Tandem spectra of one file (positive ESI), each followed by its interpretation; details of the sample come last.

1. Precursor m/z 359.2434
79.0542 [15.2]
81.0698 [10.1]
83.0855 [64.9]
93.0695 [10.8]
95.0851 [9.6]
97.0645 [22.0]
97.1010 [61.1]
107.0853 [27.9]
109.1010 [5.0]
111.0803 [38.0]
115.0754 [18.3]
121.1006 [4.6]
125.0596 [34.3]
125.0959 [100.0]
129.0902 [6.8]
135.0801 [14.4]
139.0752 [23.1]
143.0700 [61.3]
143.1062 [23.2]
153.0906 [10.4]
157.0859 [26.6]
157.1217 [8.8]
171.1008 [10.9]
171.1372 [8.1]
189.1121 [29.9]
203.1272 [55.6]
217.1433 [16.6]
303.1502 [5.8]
C19H35O6+; most likely C19H34O6 as [M+H]+. No structure assigned. Estimated probability 0.77. It comes off at 6.3 min.
Assigned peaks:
217.1433 C11H21O4+ loss of C8H14O2
203.1272 C10H19O4+ loss of C9H16O2
189.1121 C9H17O4+ loss of C10H18O2
171.1372 C10H19O2+ loss of C9H16O4
171.1008 C9H15O3+ loss of C10H20O3
157.1217 C9H17O2+
157.0859 C8H13O3+
153.0906 C9H13O2+
143.1062 C8H15O2+
143.0700 C7H11O3+
139.0752 C8H11O2+
129.0902 C7H13O2+
125.0596 C7H9O2+
115.0754 C6H11O2+
111.0803 C7H11O+
109.1010 C8H13+
107.0853 C8H11+
97.1010 C7H13+
97.0645 C6H9O+
95.0851 C7H11+
93.0695 C7H9+
83.0855 C6H11+
81.0698 C6H9+
79.0542 C6H7+

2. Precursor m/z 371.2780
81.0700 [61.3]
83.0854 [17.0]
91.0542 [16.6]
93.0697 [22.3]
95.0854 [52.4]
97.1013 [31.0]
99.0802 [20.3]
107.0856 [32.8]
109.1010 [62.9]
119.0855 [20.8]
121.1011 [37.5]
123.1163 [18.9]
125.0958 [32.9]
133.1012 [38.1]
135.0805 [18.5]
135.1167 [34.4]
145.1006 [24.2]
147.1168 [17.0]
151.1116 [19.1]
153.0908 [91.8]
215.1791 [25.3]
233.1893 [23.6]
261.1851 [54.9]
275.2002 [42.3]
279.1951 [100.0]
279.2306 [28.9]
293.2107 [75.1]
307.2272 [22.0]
Tentative composition C21H39O5+. This ion alone may not settle the call. Estimated probability 0.73. It comes off at 6.8 min.
Assigned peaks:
307.2272 C19H31O3+ loss of C2H8O2
293.2107 C18H29O3+ loss of C3H10O2
279.2306 C18H31O2+ loss of C3H8O3
275.2002 C18H27O2+ loss of C3H12O3
153.0908 C9H13O2+
151.1116 C10H15O+
147.1168 C11H15+
145.1006 C11H13+
135.1167 C10H15+
133.1012 C10H13+
123.1163 C9H15+
119.0855 C9H11+
109.1010 C8H13+
107.0856 C8H11+
99.0802 C6H11O+
97.1013 C7H13+
95.0854 C7H11+
93.0697 C7H9+
91.0542 C7H7+
83.0854 C6H11+
81.0700 C6H9+

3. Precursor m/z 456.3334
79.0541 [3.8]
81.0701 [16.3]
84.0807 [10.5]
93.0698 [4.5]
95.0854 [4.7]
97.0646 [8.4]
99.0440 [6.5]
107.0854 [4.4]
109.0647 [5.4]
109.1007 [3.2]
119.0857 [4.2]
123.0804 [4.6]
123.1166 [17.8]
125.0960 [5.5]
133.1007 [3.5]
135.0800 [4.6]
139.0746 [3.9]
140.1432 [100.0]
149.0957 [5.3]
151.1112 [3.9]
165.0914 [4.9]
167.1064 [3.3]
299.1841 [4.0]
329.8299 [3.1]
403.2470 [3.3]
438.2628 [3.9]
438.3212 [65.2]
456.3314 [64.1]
C25H46NO6+; most likely C25H45NO6 as [M+H]+. No structure assigned. Likely class: Fatty Acyls. Estimated probability 0.89. It comes off at 4.2 min.
Assigned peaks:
456.3314 precursor
438.3212 C25H44NO5+ loss of H2O
165.0914 C10H13O2+
149.0957 C10H13O+
140.1432 C9H18N+
123.1166 C9H15+
119.0857 C9H11+
109.0647 C7H9O+
107.0854 C8H11+
99.0440 C5H7O2+
97.0646 C6H9O+
95.0854 C7H11+
93.0698 C7H9+
84.0807 C5H10N+
81.0701 C6H9+

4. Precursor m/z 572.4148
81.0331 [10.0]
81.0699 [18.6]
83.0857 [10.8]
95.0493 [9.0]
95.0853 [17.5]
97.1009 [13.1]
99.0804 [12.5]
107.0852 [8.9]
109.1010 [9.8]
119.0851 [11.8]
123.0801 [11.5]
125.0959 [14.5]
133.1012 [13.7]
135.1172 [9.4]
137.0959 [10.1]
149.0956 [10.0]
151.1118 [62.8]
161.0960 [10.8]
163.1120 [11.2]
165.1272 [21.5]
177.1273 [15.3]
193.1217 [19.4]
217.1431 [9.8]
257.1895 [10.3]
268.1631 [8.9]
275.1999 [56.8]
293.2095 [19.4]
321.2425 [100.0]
C31H58NO8+; most likely C31H54O8 as [M+NH4]+. No structure assigned. Estimated probability 0.75. It comes off at 7.2 min.
Assigned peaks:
321.2425 C20H33O3+
293.2095 C18H29O3+
275.1999 C18H27O2+
257.1895 C18H25O+
217.1431 C11H21O4+
193.1217 C12H17O2+
177.1273 C12H17O+
165.1272 C11H17O+
163.1120 C11H15O+
161.0960 C11H13O+
151.1118 C10H15O+
149.0956 C10H13O+
137.0959 C9H13O+
135.1172 C10H15+
133.1012 C10H13+
119.0851 C9H11+
109.1010 C8H13+
107.0852 C8H11+
99.0804 C6H11O+
97.1009 C7H13+
95.0853 C7H11+
95.0493 C6H7O+
83.0857 C6H11+
81.0699 C6H9+
81.0331 C5H5O+

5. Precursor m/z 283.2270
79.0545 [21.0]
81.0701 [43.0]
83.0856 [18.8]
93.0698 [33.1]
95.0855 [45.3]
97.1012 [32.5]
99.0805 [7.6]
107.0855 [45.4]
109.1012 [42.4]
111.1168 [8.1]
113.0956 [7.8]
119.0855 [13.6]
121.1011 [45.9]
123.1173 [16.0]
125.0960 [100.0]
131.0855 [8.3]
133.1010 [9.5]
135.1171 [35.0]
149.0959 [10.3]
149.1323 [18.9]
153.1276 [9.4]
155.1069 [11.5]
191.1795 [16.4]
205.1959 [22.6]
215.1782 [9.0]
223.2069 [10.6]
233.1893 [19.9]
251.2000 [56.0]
A weak lead: FA 16:2;O methyl ester, C17H30O3, [M+H]+. Estimated probability 0.82. It comes off at 6.6 min.
Assigned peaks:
251.2000 C16H27O2+ loss of CH4O
233.1893 C16H25O+ loss of CH6O2
215.1782 C16H23+ loss of CH8O3
191.1795 C14H23+ loss of C3H8O3
155.1069 C9H15O2+ loss of C8H16O
153.1276 C10H17O+ loss of C7H14O2
149.1323 C11H17+ loss of C6H14O3
149.0959 C10H13O+ loss of C7H18O2
135.1171 C10H15+ loss of C7H16O3
133.1010 C10H13+ loss of C7H18O3
131.0855 C10H11+ loss of C7H20O3
123.1173 C9H15+ loss of C8H16O3
119.0855 C9H11+ loss of C8H20O3
113.0956 C7H13O+ loss of C10H18O2
111.1168 C8H15+ loss of C9H16O3
109.1012 C8H13+ loss of C9H18O3
107.0855 C8H11+ loss of C9H20O3
99.0805 C6H11O+ loss of C11H20O2
97.1012 C7H13+ loss of C10H18O3
95.0855 C7H11+ loss of C10H20O3
93.0698 C7H9+ loss of C10H22O3
83.0856 C6H11+
81.0701 C6H9+
79.0545 C6H7+

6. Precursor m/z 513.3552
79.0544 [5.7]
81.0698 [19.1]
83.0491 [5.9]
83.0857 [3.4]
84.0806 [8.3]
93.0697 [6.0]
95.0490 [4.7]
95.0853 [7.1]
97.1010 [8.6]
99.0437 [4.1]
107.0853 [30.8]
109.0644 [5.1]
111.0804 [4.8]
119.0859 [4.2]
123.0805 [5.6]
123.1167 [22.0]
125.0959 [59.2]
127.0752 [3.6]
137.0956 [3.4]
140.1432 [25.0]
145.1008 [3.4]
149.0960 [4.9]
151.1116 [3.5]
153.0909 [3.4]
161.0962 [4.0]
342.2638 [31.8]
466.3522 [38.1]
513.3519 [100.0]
Low-mass fragments fit 151.1116 C10H15O+, 149.0960 C10H13O+, 145.1008 C11H13+, 140.1432 C9H18N+, 127.0752 C7H11O2+, 123.1167 C9H15+, 119.0859 C9H11+, 111.0804 C7H11O+, 107.0853 C8H11+, 97.1010 C7H13+, 95.0853 C7H11+, 95.0490 C6H7O+, 93.0697 C7H9+, 84.0806 C5H10N+, 83.0857 C6H11+, 83.0491 C5H7O+, 81.0698 C6H9+, 79.0544 C6H7+. It comes off at 4.7 min.

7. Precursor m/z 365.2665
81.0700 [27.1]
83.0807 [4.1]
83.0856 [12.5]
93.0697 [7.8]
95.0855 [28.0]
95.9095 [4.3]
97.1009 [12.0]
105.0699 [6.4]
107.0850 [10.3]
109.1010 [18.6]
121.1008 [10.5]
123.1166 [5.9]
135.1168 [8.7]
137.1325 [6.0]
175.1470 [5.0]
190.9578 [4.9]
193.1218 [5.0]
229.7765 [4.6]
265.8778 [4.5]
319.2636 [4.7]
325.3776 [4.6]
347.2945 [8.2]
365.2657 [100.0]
Formula candidates: C22H37O4+ (score 0.56, explains 77%). If C22H37O4+: main product ions: 319.2636 C21H35O2+, 193.1218 C12H17O2+, 175.1470 C13H19+, 137.1325 C10H17+, 135.1168 C10H15+, 123.1166 C9H15+, 109.1010 C8H13+, 107.0850 C8H11+, 105.0699 C8H9+, 97.1009 C7H13+, 95.0855 C7H11+, 93.0697 C7H9+, 83.0856 C6H11+, 81.0700 C6H9+. It comes off at 7.0 min.

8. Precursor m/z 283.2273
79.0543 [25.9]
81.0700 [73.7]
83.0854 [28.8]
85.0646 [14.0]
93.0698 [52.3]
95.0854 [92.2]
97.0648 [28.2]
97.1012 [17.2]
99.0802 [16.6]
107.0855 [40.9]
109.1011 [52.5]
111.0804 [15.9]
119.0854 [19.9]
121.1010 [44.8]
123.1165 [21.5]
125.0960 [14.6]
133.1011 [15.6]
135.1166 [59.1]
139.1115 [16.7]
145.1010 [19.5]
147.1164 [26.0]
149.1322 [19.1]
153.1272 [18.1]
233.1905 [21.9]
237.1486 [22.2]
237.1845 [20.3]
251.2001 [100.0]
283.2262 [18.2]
A weak lead: FA 16:2;O methyl ester, C17H30O3, [M+H]+. Estimated probability 0.79. It comes off at 5.4 min.
Assigned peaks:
283.2262 precursor
251.2001 C16H27O2+ loss of CH4O
237.1845 C15H25O2+ loss of C2H6O
233.1905 C16H25O+ loss of CH6O2
153.1272 C10H17O+ loss of C7H14O2
149.1322 C11H17+ loss of C6H14O3
147.1164 C11H15+ loss of C6H16O3
145.1010 C11H13+ loss of C6H18O3
139.1115 C9H15O+ loss of C8H16O2
135.1166 C10H15+ loss of C7H16O3
133.1011 C10H13+ loss of C7H18O3
123.1165 C9H15+ loss of C8H16O3
119.0854 C9H11+ loss of C8H20O3
111.0804 C7H11O+ loss of C10H20O2
109.1011 C8H13+ loss of C9H18O3
107.0855 C8H11+ loss of C9H20O3
99.0802 C6H11O+ loss of C11H20O2
97.1012 C7H13+ loss of C10H18O3
97.0648 C6H9O+ loss of C11H22O2
95.0854 C7H11+ loss of C10H20O3
93.0698 C7H9+ loss of C10H22O3
85.0646 C5H9O+ loss of C12H22O2
83.0854 C6H11+
81.0700 C6H9+
79.0543 C6H7+

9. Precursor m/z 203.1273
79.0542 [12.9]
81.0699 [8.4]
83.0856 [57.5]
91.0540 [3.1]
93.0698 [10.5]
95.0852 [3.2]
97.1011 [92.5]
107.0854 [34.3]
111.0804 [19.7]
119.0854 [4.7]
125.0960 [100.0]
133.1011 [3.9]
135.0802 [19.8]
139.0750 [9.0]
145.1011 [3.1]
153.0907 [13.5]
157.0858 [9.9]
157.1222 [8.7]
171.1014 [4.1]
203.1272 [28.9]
[M+H]+ of C10H18O4; best candidate, uncertain: COC(=O)CCCCCCCC(=O)O. Estimated probability 0.64. It comes off at 5.3 min.
Assigned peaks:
203.1272 precursor
171.1014 C9H15O3+ loss of CH4O
157.1222 C9H17O2+ loss of CH2O2
157.0858 C8H13O3+ loss of C2H6O
153.0907 C9H13O2+ loss of CH6O2
139.0750 C8H11O2+ loss of C2H8O2
119.0854 C9H11+ loss of CH8O4
111.0804 C7H11O+ loss of C3H8O3
107.0854 C8H11+ loss of C2H8O4
97.1011 C7H13+ loss of C3H6O4
93.0698 C7H9+ loss of C3H10O4
83.0856 C6H11+ loss of C4H8O4
81.0699 C6H9+ loss of C4H10O4
79.0542 C6H7+ loss of C4H12O4
Structure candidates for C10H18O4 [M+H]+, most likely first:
COC(=O)CCCCCCCC(=O)O 0.64
Sebacic acid, O=C(O)CCCCCCCCC(=O)O 0.09
not listed 0.27

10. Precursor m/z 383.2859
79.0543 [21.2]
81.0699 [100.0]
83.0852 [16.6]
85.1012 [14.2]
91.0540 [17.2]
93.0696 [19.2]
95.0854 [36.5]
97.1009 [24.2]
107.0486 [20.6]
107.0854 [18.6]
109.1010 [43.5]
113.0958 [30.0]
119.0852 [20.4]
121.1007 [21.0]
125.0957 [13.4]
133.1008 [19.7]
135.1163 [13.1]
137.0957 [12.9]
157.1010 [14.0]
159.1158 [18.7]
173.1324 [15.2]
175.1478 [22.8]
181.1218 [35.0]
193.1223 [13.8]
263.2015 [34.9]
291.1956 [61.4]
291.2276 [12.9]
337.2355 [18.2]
Low-mass fragments fit 173.1324 C13H17+, 157.1010 C12H13+, 137.0957 C9H13O+, 135.1163 C10H15+, 133.1008 C10H13+, 119.0852 C9H11+, 113.0958 C7H13O+, 109.1010 C8H13+, 107.0854 C8H11+, 97.1009 C7H13+, 95.0854 C7H11+, 93.0696 C7H9+, 91.0540 C7H7+, 85.1012 C6H13+, 83.0852 C6H11+, 81.0699 C6H9+, 79.0543 C6H7+. Commonly read as 91.0540 (benzyl or tropylium), though other structures fit. It comes off at 7.2 min.

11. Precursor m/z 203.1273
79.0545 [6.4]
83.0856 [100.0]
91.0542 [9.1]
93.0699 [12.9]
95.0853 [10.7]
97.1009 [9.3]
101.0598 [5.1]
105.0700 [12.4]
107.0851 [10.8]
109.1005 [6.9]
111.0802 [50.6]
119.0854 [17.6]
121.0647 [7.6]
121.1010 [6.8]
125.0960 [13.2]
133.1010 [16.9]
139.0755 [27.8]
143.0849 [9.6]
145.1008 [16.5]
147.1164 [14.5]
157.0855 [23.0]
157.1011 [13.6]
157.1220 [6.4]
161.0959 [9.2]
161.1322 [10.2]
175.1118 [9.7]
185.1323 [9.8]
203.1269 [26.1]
C10H19O4+; most likely C10H18O4 as [M+H]+. No structure assigned. This scan alone may not settle the call. Estimated probability 0.88. It comes off at 4.8 min.
Assigned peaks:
203.1269 precursor
157.1220 C9H17O2+ loss of CH2O2
157.0855 C8H13O3+ loss of C2H6O
139.0755 C8H11O2+ loss of C2H8O2
121.0647 C8H9O+ loss of C2H10O3
119.0854 C9H11+ loss of CH8O4
111.0802 C7H11O+ loss of C3H8O3
109.1005 C8H13+ loss of C2H6O4
107.0851 C8H11+ loss of C2H8O4
105.0700 C8H9+ loss of C2H10O4
101.0598 C5H9O2+ loss of C5H10O2
97.1009 C7H13+ loss of C3H6O4
95.0853 C7H11+ loss of C3H8O4
93.0699 C7H9+ loss of C3H10O4
91.0542 C7H7+ loss of C3H12O4
83.0856 C6H11+ loss of C4H8O4
79.0545 C6H7+ loss of C4H12O4
Structure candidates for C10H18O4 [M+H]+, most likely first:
8-ethoxy-8-oxooctanoic acid, CCOC(=O)CCCCCCC(=O)O 0.37
Sebacic acid, O=C(O)CCCCCCCCC(=O)O 0.05
not listed 0.58

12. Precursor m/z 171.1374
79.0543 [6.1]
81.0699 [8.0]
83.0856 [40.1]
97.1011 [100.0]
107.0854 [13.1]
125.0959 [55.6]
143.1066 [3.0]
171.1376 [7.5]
A weak lead: FA 8:1 ethyl ester, C10H18O2, [M+H]+. Estimated probability 0.57. It comes off at 5.3 min.
Assigned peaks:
171.1376 precursor
107.0854 C8H11+ loss of C2H8O2
97.1011 C7H13+ loss of C3H6O2
83.0856 C6H11+ loss of C4H8O2
81.0699 C6H9+ loss of C4H10O2
79.0543 C6H7+ loss of C4H12O2

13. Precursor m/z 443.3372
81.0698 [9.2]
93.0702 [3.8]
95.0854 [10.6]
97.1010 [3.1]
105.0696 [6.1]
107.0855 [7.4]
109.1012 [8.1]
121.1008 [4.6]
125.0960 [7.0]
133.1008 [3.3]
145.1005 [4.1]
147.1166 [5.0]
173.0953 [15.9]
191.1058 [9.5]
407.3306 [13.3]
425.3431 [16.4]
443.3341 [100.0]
Low-mass fragments fit 147.1166 C11H15+, 145.1005 C11H13+, 133.1008 C10H13+, 109.1012 C8H13+, 107.0855 C8H11+, 105.0696 C8H9+, 97.1010 C7H13+, 95.0854 C7H11+, 93.0702 C7H9+, 81.0698 C6H9+. It comes off at 7.0 min.

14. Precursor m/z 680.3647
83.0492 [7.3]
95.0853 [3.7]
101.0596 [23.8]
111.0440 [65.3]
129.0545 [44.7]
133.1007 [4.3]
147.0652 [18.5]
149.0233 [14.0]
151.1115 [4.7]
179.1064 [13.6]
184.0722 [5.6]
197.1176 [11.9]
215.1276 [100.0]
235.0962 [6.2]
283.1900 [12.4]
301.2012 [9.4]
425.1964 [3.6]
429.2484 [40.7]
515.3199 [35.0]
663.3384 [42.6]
C35H54NO12+; most likely C35H50O12 as [M+NH4]+. No structure assigned. Estimated probability 0.86. It comes off at 6.9 min.
Assigned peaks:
663.3384 C35H51O12+ loss of NH3
515.3199 C27H47O9+ loss of C8H7NO3
429.2484 C22H37O8+
301.2012 C16H29O5+
283.1900 C16H27O4+
235.0962 C13H15O4+
215.1276 C11H19O4+
197.1176 C11H17O3+
179.1064 C11H15O2+
151.1115 C10H15O+
149.0233 C8H5O3+
147.0652 C6H11O4+
133.1007 C10H13+
129.0545 C6H9O3+
111.0440 C6H7O2+
101.0596 C5H9O2+
83.0492 C5H7O+

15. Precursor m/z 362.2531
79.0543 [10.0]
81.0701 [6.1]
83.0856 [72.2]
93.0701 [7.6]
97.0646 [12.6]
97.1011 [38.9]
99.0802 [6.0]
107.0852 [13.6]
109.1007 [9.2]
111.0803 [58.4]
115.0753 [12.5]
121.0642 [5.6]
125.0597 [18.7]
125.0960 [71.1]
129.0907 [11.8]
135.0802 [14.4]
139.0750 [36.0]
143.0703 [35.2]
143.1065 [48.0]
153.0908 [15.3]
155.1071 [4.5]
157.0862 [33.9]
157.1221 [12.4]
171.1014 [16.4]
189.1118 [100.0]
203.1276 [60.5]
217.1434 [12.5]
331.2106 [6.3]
C18H36NO6+; most likely C18H32O6 as [M+NH4]+. No structure assigned. Estimated probability 0.74. It comes off at 6.0 min.
Assigned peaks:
331.2106 C17H31O6+ loss of CH5N
217.1434 C11H21O4+ loss of C7H15NO2
203.1276 C10H19O4+ loss of C8H17NO2
189.1118 C9H17O4+ loss of C9H19NO2
171.1014 C9H15O3+ loss of C9H21NO3
157.1221 C9H17O2+
157.0862 C8H13O3+
155.1071 C9H15O2+
153.0908 C9H13O2+
143.1065 C8H15O2+
143.0703 C7H11O3+
139.0750 C8H11O2+
129.0907 C7H13O2+
125.0597 C7H9O2+
121.0642 C8H9O+
115.0753 C6H11O2+
111.0803 C7H11O+
109.1007 C8H13+
107.0852 C8H11+
99.0802 C6H11O+
97.1011 C7H13+
97.0646 C6H9O+
93.0701 C7H9+
83.0856 C6H11+
81.0701 C6H9+
79.0543 C6H7+

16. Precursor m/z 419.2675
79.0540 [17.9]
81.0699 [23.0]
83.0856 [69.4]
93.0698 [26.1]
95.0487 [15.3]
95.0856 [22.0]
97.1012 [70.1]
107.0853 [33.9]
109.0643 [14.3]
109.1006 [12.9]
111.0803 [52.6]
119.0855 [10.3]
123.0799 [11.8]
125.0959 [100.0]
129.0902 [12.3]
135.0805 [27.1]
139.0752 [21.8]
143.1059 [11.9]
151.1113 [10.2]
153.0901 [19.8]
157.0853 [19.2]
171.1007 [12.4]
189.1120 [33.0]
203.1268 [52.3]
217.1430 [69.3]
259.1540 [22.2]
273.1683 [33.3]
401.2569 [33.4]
Losses from the precursor: H2O to 401.2569. Low-mass fragments fit 119.0855 C9H11+, 111.0803 C7H11O+, 109.1006 C8H13+, 107.0853 C8H11+, 97.1012 C7H13+, 95.0856 C7H11+, 93.0698 C7H9+, 83.0856 C6H11+, 81.0699 C6H9+, 79.0540 C6H7+. Formula candidates: C19H39N4O4S+ (score 0.10, explains 96%). It comes off at 4.8 min.

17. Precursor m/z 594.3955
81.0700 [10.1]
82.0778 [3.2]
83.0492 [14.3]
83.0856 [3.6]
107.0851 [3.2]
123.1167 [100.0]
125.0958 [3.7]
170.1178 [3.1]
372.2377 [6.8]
Low-mass fragments fit 123.1167 C9H15+, 83.0492 C5H7O+, 81.0700 C6H9+. Formula candidates: C31H57NNaO8+ (score 0.16, explains 94%). It comes off at 6.1 min.

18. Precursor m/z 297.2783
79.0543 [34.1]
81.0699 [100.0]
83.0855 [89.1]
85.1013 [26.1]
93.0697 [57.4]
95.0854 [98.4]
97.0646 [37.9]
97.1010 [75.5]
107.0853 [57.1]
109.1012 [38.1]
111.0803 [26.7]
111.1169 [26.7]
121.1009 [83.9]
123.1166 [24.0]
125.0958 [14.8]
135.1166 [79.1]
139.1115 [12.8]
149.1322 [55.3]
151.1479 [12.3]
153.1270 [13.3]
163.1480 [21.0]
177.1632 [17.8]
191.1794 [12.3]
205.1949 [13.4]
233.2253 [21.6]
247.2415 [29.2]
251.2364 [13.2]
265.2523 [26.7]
C19H37O2+; most likely C19H36O2 as [M+H]+. No structure assigned. Likely class: Fatty Acyls. Estimated probability 0.94. It comes off at 7.3 min.
Assigned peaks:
265.2523 C18H33O+ loss of CH4O
251.2364 C17H31O+ loss of C2H6O
247.2415 C18H31+ loss of CH6O2
233.2253 C17H29+ loss of C2H8O2
163.1480 C12H19+ loss of C7H18O2
153.1270 C10H17O+ loss of C9H20O
151.1479 C11H19+ loss of C8H18O2
149.1322 C11H17+ loss of C8H20O2
139.1115 C9H15O+ loss of C10H22O
135.1166 C10H15+ loss of C9H22O2
123.1166 C9H15+ loss of C10H22O2
111.1169 C8H15+ loss of C11H22O2
111.0803 C7H11O+ loss of C12H26O
109.1012 C8H13+ loss of C11H24O2
107.0853 C8H11+ loss of C11H26O2
97.1010 C7H13+
97.0646 C6H9O+
95.0854 C7H11+
93.0697 C7H9+
85.1013 C6H13+
83.0855 C6H11+
81.0699 C6H9+
79.0543 C6H7+

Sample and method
Species named by the depositors: Homo sapiens
Instrument: Q Exactive
Setting: house
Extract: ethanol
Material: surface swab
Data set: Homechem LCMS data
MassIVE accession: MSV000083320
